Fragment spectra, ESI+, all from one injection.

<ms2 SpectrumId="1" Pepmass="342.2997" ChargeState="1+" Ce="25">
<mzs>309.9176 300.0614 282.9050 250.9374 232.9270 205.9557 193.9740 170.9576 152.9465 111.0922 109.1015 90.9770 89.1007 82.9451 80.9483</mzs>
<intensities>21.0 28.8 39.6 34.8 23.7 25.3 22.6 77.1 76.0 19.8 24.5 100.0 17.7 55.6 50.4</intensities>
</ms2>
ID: Small ions: 111.0922 C6H11N2+, 109.1015 C8H13+. The spectrum may be mixed. Eluted at 0.1 min.

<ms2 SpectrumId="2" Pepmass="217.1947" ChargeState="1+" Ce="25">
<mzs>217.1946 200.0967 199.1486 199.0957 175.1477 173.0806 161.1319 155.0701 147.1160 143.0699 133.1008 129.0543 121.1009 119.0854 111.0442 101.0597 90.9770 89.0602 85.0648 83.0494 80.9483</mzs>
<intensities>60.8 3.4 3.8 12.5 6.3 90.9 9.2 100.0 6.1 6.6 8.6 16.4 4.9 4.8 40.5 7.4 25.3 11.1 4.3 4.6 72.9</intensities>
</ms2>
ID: Tentative composition C16H25+. This spectrum alone may not be enough to confirm it. Much of the strong signal is not assigned to this ion. The spectrum may be mixed. Eluted at 0.4 min.

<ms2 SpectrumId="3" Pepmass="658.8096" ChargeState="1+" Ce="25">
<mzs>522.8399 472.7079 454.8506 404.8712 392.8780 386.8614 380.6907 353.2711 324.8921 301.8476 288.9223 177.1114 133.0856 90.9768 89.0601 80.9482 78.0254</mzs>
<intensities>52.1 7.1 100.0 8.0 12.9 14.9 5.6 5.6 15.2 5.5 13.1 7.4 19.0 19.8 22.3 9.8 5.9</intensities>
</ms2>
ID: Likely inorganic or metal-containing ion. Eluted at 0.4 min.

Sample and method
Species: Homo sapiens
Mass spectrometer: ABI Sciex 6600 TripleTOF
Study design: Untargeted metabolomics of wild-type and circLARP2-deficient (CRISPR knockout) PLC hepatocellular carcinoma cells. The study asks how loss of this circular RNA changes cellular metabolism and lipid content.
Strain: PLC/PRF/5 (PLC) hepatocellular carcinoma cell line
Genotype: wild type
Material: Cultured cells
Sample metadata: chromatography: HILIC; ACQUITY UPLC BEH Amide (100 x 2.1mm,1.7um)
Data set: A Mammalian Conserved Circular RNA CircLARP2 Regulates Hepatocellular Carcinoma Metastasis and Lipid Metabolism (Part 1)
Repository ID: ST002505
